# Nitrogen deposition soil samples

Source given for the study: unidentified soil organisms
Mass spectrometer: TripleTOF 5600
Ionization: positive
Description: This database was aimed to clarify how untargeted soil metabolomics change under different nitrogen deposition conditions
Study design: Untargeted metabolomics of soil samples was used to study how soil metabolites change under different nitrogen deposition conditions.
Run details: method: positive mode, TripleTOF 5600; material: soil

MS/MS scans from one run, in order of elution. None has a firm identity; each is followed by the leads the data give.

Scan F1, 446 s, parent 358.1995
(46.0675 0.20) (60.0805 0.21) [C3H10N+] (67.0553 0.54) [C5H7+] (80.0500 1.00) [C5H6N+] (85.0664 0.14) [C5H9O+] (113.0628 0.26) (341.0941 0.09)
Identity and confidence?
Best ion formula, uncertain: C21H28NO4+. Estimated probability 0.78.

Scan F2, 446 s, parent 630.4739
(71.0883 0.02) (89.0616 0.13) (99.1179 0.02) [C7H15+] (133.0680 0.02) (133.0869 0.12) (147.0831 0.03) (177.1091 0.03) (221.1380 0.02) (265.1678 0.07) (290.2721 0.06)
(318.2376 0.14) (335.1232 0.07) (348.2895 0.09) [C22H38NO2+] (459.2812 0.20) (613.4501 0.40) [C38H61O6+ (NH3 lost)] (613.4843 0.02) (630.4796 1.00) [precursor]
Annotation?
Best ion formula, uncertain: C38H64NO6+. This ion alone may not settle the call. Estimated probability 0.69.

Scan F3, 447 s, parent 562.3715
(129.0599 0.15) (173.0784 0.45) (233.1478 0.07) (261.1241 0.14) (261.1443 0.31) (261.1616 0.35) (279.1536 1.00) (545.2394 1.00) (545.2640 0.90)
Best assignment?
The ion is C32H52NO7+. A better scan would help confirm this. Some main peaks are unassigned, so the spectrum may be mixed.

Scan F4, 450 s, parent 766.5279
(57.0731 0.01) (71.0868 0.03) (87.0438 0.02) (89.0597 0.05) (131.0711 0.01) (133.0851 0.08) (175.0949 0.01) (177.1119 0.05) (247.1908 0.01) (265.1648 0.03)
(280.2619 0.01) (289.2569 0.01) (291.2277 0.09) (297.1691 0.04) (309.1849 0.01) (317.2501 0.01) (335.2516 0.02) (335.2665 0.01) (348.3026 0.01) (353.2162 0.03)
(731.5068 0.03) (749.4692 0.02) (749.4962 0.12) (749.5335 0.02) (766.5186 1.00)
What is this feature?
Low-mass fragments fit 89.0597 C4H9O2+, 87.0438 C4H7O2+, 71.0868 C5H11+. Often a marker: 89.0597 (polyethylene glycol unit); isomers are possible.

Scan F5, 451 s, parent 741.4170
(444.2256 0.03) (621.3778 0.08) (621.4052 0.09) [C35H57O9+ (C5H5NaO2 lost)] (681.3933 0.19) [C38H58NaO9+ (C2H4O2 lost)] (681.4136 0.03) (741.4136 1.00) [precursor]
What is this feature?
Best ion formula, uncertain: C40H62NaO11+. Estimated probability 0.51.
Ranked candidates for C40H62O11 [M+Na]+: CC(=O)OC1CC23CC24CCC(OC2OCC(O)C(O)C2O)C(C)(C)C4CCC3C2(C)C(O)C34CC(C(C)(C)OC(C)=O)C(CC(C)C3C12C)O4 (0.37); not listed (0.63)

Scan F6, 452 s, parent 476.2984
(97.0997 0.04) [C7H13+] (109.1000 0.09) [C8H13+] (119.0852 0.05) [C9H11+] (121.0647 0.05) [C8H9O+] (123.1185 0.05) (133.0694 0.10) (149.0827 0.05) (163.0777 0.13) (177.0538 0.38) [C10H9O3+] (181.0496 0.42) [C9H9O4+]
(187.1157 0.11) (208.0978 0.68) [C11H14NO3+] (223.0600 0.37) [C11H11O5+] (254.0994 1.00)
Best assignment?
Likely formula C27H41NO6 ([M+H]+, ion C27H42NO6+). Estimated probability 0.95.
Ranked candidates for C27H41NO6 [M+H]+: CCCCCC1CCC(C)CCCCC(=O)N(C)C(Cc2ccc(OCC(=O)O)cc2)C(=O)O1 (in silico) (0.23); not listed (0.77)

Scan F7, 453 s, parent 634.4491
(45.0371 0.02) (71.0847 0.03) [C5H11+] (85.1023 0.02) [C6H13+] (87.0451 0.03) [C4H7O2+] (89.0608 0.08) [C4H9O2+] (121.0642 0.04) [C8H9O+] (133.0867 0.10) [C6H13O3+] (147.0829 0.02) (165.0900 0.02) [C10H13O2+] (177.1115 0.06) [C8H17O4+]
(209.1140 0.04) (221.1393 0.02) [C10H21O5+] (245.2260 0.03) [C18H29+] (247.2021 0.05) (261.2294 0.03) (273.2199 0.03) [C19H29O+] (291.2313 0.16) [C19H31O2+] (308.2926 0.05) [C20H38NO+] (333.2342 0.02) (335.2630 0.02)
(337.2245 0.03) [C16H33O7+] (348.2819 0.04) (491.2864 0.05) [C24H43O10+ (C9H21N lost)] (573.4017 0.03) [C31H57O9+ (C2H7NO lost)] (617.4240 0.41) [C33H61O10+ (NH3 lost)] (617.4598 0.07) (634.4481 1.00) [precursor]
Identity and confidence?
[M+NH4]+ of C33H60O10; best candidate, uncertain: Nonoxynol-9, CCCCCCCCCc1ccc(OCCOCCOCCOCCOCCOCCOCCOCCOCCO)cc1. Class: Phenol ethers. Estimated probability 0.64.
Ranked candidates for C33H60O10 [M+NH4]+: Nonoxynol-9, CCCCCCCCCc1ccc(OCCOCCOCCOCCOCCOCCOCCOCCOCCO)cc1 (0.64); CCCCCCC(C)(C)c1ccc(OCCOCCOCCOCCOCCOCCOCCOCCOCCO)cc1 (0.07); CCC(C)CCC(CC)c1ccc(OCCOCCOCCOCCOCCOCCOCCOCCOCCO)cc1 (0.06); CCC(C)CC(C)(CC)c1ccc(OCCOCCOCCOCCOCCOCCOCCOCCOCCO)cc1 (0.04); not listed (0.19)

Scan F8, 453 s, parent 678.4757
(71.0844 0.02) [C5H11+] (85.1025 0.02) [C6H13+] (87.0464 0.02) (89.0606 0.09) [C4H9O2+] (121.0651 0.02) [C8H9O+] (131.0701 0.02) [C6H11O3+] (133.0861 0.10) [C6H13O3+] (165.0948 0.01) (175.0997 0.01) (177.1113 0.06) [C8H17O4+]
(209.1151 0.03) (221.1350 0.03) (247.2075 0.04) [C17H27O+] (265.1667 0.02) [C12H25O6+] (291.2337 0.11) [C19H31O2+] (309.1920 0.02) [C14H29O7+] (335.2577 0.04) [C21H35O3+] (491.3051 0.02) (535.3143 0.02) [C26H47O11+ (C9H21N lost)] (617.4169 0.05)
(661.4469 0.33) [C35H65O11+ (NH3 lost)] (678.4733 1.00) [precursor]
What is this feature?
Tentatively CCCCCCCCCc1ccc(OCCOCCOCCOCCOCCOCCOCCOCCOCCOCCO)cc1 or a related isomer (C35H64O11, [M+NH4]+). Estimated probability 0.51.
Ranked candidates for C35H64O11 [M+NH4]+: CCCCCCCCCc1ccc(OCCOCCOCCOCCOCCOCCOCCOCCOCCOCCO)cc1 (0.16); CCCCCCC(C)(C)c1ccc(OCCOCCOCCOCCOCCOCCOCCOCCOCCOCCO)cc1 (0.14); CC(C)CC(C)CC(C)c1ccc(OCCOCCOCCOCCOCCOCCOCCOCCOCCOCCO)cc1 (0.06); not listed (0.64)
